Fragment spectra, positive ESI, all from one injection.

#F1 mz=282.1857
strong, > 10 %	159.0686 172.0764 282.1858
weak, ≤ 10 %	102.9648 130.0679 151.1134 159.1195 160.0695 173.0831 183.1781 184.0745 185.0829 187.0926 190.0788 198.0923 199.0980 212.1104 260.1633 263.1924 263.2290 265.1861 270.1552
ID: Ion C19H24NO+, likely [M+H]+ of C19H23NO; structure open. Class: Quinolines and derivatives. Estimated probability 0.78. Eluted at 4.9 min.
Candidates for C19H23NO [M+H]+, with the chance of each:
- CCC=CCCC1CCc2cc(=O)c3ccccc3n2C1, p=14%
- 2-[(2E)-3,7-dimethylocta-2,6-dienyl]-1H-quinolin-4-one, CC(C)=CCCC(C)=CCc1cc(=O)c2ccccc2[nH]1, p=12%
- other, p=74%
Peak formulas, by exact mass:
- 151.1134 C10H15O+ loss of C9H9N
- 159.0686 C10H9NO+•
- 172.0764 C11H10NO+ loss of C8H14
- 198.0923 C13H12NO+ loss of C6H12
- 282.1858 precursor

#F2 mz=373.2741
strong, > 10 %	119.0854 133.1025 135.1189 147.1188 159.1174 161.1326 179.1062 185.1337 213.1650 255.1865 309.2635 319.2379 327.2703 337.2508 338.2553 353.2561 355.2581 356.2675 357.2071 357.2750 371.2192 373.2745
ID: Ion formula C24H37O3+; adduct and structure open. Eluted at 4.9 min.

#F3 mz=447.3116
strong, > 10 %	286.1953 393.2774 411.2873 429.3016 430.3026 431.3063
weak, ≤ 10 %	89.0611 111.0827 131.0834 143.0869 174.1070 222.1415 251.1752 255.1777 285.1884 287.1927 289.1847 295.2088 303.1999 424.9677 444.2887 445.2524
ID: Ion C27H43O5+, likely [M+H]+ of C27H42O5; structure open. Estimated probability 0.81. Eluted at 4.9 min.
Candidates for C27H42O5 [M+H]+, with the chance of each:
- CC(CCC(=O)O)C1CCC2(C)C3C(=O)CC4C(C)(C)C(O)CCC4(C)C3C(=O)CC12C, p=38%
- CC1CCC2(OC1)OC1CC3C4CCC5CC(O)CCC5(C)C4C(=O)C(O)C3(C)C1C2C, p=20%
- Leontogenin, CC1CCC2(OC1)OC1CC3C4C(CCC3(C)C1C2C)C1(C)CCC(O)CC1(O)C4C=O, p=6%
- other, p=36%
Peak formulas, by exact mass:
- 143.0869 C11H11+
- 286.1953 C19H26O2+•
- 429.3016 C27H41O4+ loss of H2O

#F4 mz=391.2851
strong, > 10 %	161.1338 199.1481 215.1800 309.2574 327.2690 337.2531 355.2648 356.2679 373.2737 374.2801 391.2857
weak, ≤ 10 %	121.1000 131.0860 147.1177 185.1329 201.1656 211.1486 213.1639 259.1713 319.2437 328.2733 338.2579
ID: Tentatively 12-Ketolithocholic acid, CC(CCC(=O)O)C1CCC2C3CCC4CC(O)CCC4(C)C3CC(=O)C12C (C24H38O4, [M+H]+). Class: Steroids and steroid derivatives. Estimated probability 0.58. Eluted at 4.9 min.
Candidates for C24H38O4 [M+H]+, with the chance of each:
- 12-Ketolithocholic acid, CC(CCC(=O)O)C1CCC2C3CCC4CC(O)CCC4(C)C3CC(=O)C12C, p=58%
- CC(CCC(=O)O)C1CCC2C3CCC4CCCCC4(C)C3C(=O)C(O)C12C, p=7%
- 3beta-Hydroxy-11-oxo-5beta-cholan-24-oic Acid, CC(CCC(=O)O)C1CCC2C3CCC4CC(O)CCC4(C)C3C(=O)CC12C, p=4%
- 3a,7k-chenodeoxy-cholic-acid, CC(CCC(=O)O)C1CCC2C3C(=O)CC4CC(O)CCC4(C)C3CCC12C, p=4%
- 7beta-Hydroxy-12-oxo-5beta-cholan-24-oic Acid, CC(CCC(=O)O)C1CCC2C3C(O)CC4CCCCC4(C)C3CC(=O)C12C, p=4%
- other, p=23%
Peak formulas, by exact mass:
- 131.0860 C10H11+
- 147.1177 C11H15+
- 161.1338 C12H17+
- 185.1329 C14H17+
- 199.1481 C15H19+ loss of C9H20O4
- 201.1656 C15H21+ loss of C9H18O4
- 211.1486 C16H19+ loss of C8H20O4
- 213.1639 C16H21+ loss of C8H18O4
- 215.1800 C16H23+ loss of C8H16O4
- 259.1713 C17H23O2+ loss of C7H16O2
- 309.2574 C23H33+ loss of CH6O4
- 319.2437 C24H31+ loss of H8O4
- 327.2690 C23H35O+ loss of CH2O2 + H2O
- 337.2531 C24H33O+ loss of 3 H2O
- 355.2648 C24H35O2+ loss of 2 H2O
- 373.2737 C24H37O3+ loss of H2O
- 391.2857 precursor

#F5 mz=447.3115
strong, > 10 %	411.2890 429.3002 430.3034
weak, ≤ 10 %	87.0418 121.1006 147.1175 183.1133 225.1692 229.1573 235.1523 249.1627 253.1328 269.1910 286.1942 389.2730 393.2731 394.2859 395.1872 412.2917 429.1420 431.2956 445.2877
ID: Best ion formula, uncertain: C27H43O5+. Estimated probability 0.89. Eluted at 4.9 min.
Candidates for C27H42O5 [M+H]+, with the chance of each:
- CC1CCC2(OC1)OC1CC3C4CCC5CC(O)CCC5(C)C4C(=O)C(O)C3(C)C1C2C, p=18%
- CC(CCC(=O)O)C1CCC2(C)C3C(=O)CC4C(C)(C)C(O)CCC4(C)C3C(=O)CC12C, p=17%
- other, p=65%
Peak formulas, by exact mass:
- 411.2890 C27H39O3+ loss of 2 H2O
- 429.3002 C27H41O4+ loss of H2O

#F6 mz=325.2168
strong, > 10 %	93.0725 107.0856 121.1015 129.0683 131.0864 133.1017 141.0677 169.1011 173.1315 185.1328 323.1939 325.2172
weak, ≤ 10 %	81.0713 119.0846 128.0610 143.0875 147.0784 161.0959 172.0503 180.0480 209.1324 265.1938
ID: Ion formula C22H29O2+; adduct and structure open. A better scan would help confirm this. Eluted at 5.0 min.

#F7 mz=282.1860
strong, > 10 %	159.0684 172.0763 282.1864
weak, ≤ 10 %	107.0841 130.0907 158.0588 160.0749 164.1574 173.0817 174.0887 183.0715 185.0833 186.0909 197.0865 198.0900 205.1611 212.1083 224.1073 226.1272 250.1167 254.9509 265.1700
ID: Ion C19H24NO+, likely [M+H]+ of C19H23NO; structure open. Class: Quinolines and derivatives. Estimated probability 0.82. Eluted at 5.0 min.
Candidates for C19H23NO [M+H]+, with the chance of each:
- 2-[(2E)-3,7-dimethylocta-2,6-dienyl]-1H-quinolin-4-one, CC(C)=CCCC(C)=CCc1cc(=O)c2ccccc2[nH]1, p=21%
- CCC=CCCC1CCc2cc(=O)c3ccccc3n2C1, p=12%
- CCCCCCC1C=Cc2cc(=O)c3ccccc3n2C1 (in silico), p=3%
- other, p=64%
Peak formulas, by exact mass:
- 159.0684 C10H9NO+•
- 172.0763 C11H10NO+ loss of C8H14
- 185.0833 C12H11NO+•
- 212.1083 C14H14NO+ loss of C5H10
- 224.1073 C15H14NO+ loss of C4H10
- 282.1864 precursor

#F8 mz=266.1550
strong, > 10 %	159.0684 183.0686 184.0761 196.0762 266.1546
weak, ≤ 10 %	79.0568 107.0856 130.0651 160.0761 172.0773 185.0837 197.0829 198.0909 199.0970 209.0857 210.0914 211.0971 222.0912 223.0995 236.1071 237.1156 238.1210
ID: Candidate ion formulas, none certain: C18H20NO+ (score 0.78, explains 78%). The first would be C18H19NO as [M+H]+. Assuming C18H20NO+: peaks explained: 236.1071 C16H14NO+, 222.0912 C15H12NO+, 210.0914 C14H12NO+, 196.0762 C13H10NO+, 184.0761 C12H10NO+, 172.0773 C11H10NO+, 160.0761 C10H10NO+, 130.0651 C9H8N+, 107.0856 C8H11+. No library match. Eluted at 4.9 min.

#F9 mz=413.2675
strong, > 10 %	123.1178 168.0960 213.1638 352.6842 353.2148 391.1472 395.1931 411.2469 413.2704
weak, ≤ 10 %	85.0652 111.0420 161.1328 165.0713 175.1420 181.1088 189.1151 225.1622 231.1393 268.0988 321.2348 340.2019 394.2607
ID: Best ion formula, uncertain: C24H38NaO4+. A better scan would help confirm this. Eluted at 4.9 min.

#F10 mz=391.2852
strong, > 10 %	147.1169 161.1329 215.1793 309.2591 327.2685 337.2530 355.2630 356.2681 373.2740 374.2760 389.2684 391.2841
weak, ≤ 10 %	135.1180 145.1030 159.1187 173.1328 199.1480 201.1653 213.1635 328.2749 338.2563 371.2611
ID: Tentatively 12-Ketolithocholic acid, CC(CCC(=O)O)C1CCC2C3CCC4CC(O)CCC4(C)C3CC(=O)C12C (C24H38O4, [M+H]+). Class: Steroids and steroid derivatives. Estimated probability 0.59. Eluted at 4.9 min.
Candidates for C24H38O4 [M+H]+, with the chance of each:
- 12-Ketolithocholic acid, CC(CCC(=O)O)C1CCC2C3CCC4CC(O)CCC4(C)C3CC(=O)C12C, p=59%
- CC(CCC(=O)O)C1CCC2C3CCC4CCCCC4(C)C3C(=O)C(O)C12C, p=7%
- 3beta-Hydroxy-11-oxo-5beta-cholan-24-oic Acid, CC(CCC(=O)O)C1CCC2C3CCC4CC(O)CCC4(C)C3C(=O)CC12C, p=4%
- 3a,7k-chenodeoxy-cholic-acid, CC(CCC(=O)O)C1CCC2C3C(=O)CC4CC(O)CCC4(C)C3CCC12C, p=4%
- 7beta-Hydroxy-12-oxo-5beta-cholan-24-oic Acid, CC(CCC(=O)O)C1CCC2C3C(O)CC4CCCCC4(C)C3CC(=O)C12C, p=4%
- other, p=22%
Peak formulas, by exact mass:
- 135.1180 C10H15+
- 147.1169 C11H15+
- 161.1329 C12H17+
- 173.1328 C13H17+
- 199.1480 C15H19+ loss of C9H20O4
- 201.1653 C15H21+ loss of C9H18O4
- 213.1635 C16H21+ loss of C8H18O4
- 215.1793 C16H23+ loss of C8H16O4
- 309.2591 C23H33+ loss of CH6O4
- 327.2685 C23H35O+ loss of CH2O2 + H2O
- 337.2530 C24H33O+ loss of 3 H2O
- 355.2630 C24H35O2+ loss of 2 H2O
- 373.2740 C24H37O3+ loss of H2O
- 391.2841 precursor

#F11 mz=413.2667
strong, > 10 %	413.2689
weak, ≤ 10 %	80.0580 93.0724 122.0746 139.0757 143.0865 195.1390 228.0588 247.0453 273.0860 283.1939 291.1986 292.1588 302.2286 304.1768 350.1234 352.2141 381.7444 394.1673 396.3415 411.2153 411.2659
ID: Best ion formula, uncertain: C24H38NaO4+. A better scan would help confirm this. Eluted at 4.9 min.

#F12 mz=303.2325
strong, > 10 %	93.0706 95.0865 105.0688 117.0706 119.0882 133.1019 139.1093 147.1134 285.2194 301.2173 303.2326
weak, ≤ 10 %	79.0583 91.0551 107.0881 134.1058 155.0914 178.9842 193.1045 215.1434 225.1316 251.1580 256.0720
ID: Ion formula C20H31O2+; adduct and structure open. Eluted at 5.0 min.

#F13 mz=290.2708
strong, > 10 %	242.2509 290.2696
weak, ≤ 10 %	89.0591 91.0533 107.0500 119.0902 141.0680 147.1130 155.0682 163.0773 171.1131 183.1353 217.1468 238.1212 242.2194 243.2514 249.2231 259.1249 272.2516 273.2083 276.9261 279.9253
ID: Ion formula C16H36NO3+; adduct and structure open. A better scan would help confirm this. Eluted at 4.9 min.

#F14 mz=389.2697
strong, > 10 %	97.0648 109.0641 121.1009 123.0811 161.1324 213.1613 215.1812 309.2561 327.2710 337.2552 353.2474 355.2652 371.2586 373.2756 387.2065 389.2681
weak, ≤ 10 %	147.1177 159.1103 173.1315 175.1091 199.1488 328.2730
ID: Best ion formula, uncertain: C24H37O4+. Eluted at 4.9 min.

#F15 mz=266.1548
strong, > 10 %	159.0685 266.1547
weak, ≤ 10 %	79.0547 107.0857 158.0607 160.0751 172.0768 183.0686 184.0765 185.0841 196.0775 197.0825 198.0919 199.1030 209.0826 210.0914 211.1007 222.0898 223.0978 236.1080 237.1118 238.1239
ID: Mass differences fit C2H4 to 238.1239. Candidate ion formulas, none certain: C18H20NO+ (score 0.80, explains 75%). The first would be C18H19NO as [M+H]+. Assuming C18H20NO+: peaks explained: 238.1239 C16H16NO+, 236.1080 C16H14NO+, 210.0914 C14H12NO+, 198.0919 C13H12NO+, 196.0775 C13H10NO+, 184.0765 C12H10NO+, 172.0768 C11H10NO+, 158.0607 C10H8NO+, 107.0857 C8H11+, 79.0547 C6H7+. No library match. Eluted at 4.8 min.

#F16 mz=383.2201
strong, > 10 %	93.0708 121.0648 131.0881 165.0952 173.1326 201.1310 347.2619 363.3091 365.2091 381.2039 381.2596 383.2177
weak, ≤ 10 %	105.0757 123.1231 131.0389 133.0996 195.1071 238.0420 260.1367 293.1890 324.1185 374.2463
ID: Small ions: 173.1326 C13H17+, 93.0708 C7H9+. No formula scored well. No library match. Eluted at 4.9 min.

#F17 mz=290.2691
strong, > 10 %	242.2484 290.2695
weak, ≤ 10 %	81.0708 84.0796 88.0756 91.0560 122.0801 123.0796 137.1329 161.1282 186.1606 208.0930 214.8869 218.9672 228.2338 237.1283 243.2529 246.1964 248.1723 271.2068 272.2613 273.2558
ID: Best ion formula, uncertain: C16H36NO3+. Estimated probability 0.78. Eluted at 4.9 min.
Peak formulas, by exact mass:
- 81.0708 C6H9+
- 88.0756 C4H10NO+
- 137.1329 C10H17+ loss of C6H19NO3
- 228.2338 C14H30NO+ loss of C2H6O2
- 242.2484 C15H32NO+ loss of CH4O2
- 272.2613 C16H34NO2+ loss of H2O
- 290.2695 precursor

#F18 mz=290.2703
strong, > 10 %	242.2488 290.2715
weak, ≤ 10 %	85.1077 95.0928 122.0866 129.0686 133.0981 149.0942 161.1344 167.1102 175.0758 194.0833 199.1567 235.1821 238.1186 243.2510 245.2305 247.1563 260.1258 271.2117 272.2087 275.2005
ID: Best ion formula, uncertain: C16H36NO3+. A better scan would help confirm this. Eluted at 4.9 min.

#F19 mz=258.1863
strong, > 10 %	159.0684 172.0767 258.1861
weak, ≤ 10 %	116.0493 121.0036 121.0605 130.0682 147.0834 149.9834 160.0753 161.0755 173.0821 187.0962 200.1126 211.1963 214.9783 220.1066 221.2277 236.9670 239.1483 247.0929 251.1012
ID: Ion C17H24NO+, likely [M+H]+ of C17H23NO; structure open. A better scan would help confirm this. Estimated probability 0.83. Eluted at 4.8 min.
Candidates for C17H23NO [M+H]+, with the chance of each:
- 2-n-octyl-4-hydroxyquinoline, CCCCCCCCc1cc(=O)c2ccccc2[nH]1, p=27%
- 2-(5-methylheptyl)-1H-quinolin-4-one, CCC(C)CCCCc1cc(=O)c2ccccc2[nH]1, p=3%
- 2-(4-methylheptyl)-1H-quinolin-4-one, CCCC(C)CCCc1cc(=O)c2ccccc2[nH]1, p=3%
- other, p=67%
Peak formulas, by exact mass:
- 116.0493 C8H6N+ loss of C9H18O
- 159.0684 C10H9NO+•
- 172.0767 C11H10NO+ loss of C6H14
- 258.1861 precursor

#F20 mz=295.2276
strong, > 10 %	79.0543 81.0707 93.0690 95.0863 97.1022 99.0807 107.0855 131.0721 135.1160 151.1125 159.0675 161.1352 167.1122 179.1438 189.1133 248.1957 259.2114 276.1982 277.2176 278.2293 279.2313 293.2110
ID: Ion formula C18H31O3+; adduct and structure open. Eluted at 5.0 min.

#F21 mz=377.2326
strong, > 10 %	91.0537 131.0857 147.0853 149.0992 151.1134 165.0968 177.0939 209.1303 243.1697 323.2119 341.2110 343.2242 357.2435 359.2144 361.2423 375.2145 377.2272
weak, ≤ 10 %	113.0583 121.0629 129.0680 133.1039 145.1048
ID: Small ions: 151.1134 C10H15O+, 131.0857 C10H11+. No formula scored well. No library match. Eluted at 4.8 min.

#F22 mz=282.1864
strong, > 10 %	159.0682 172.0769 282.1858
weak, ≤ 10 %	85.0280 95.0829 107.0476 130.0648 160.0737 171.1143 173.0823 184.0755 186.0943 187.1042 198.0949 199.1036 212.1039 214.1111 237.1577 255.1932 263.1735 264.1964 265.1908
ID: Ion C19H24NO+, likely [M+H]+ of C19H23NO; structure open. A better scan would help confirm this. Estimated probability 0.76. Eluted at 4.9 min.
Candidates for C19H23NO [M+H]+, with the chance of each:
- 2-[(2E)-3,7-dimethylocta-2,6-dienyl]-1H-quinolin-4-one, CC(C)=CCCC(C)=CCc1cc(=O)c2ccccc2[nH]1, p=17%
- CCC=CCCC1CCc2cc(=O)c3ccccc3n2C1, p=10%
- other, p=73%
Peak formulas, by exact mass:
- 130.0648 C9H8N+ loss of C10H16O
- 159.0682 C10H9NO+•
- 172.0769 C11H10NO+ loss of C8H14
- 184.0755 C12H10NO+ loss of C7H14
- 282.1858 precursor

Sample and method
Source: Homo sapiens
Mass spectrometer: maXis
Study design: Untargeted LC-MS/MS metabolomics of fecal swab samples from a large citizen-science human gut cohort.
Run details: material: feces; extract: 90% ethanol, resuspended in 50% methanol; clinical group: unhealthy (not otherwise specified)
Project: AmericanGut3K dataset
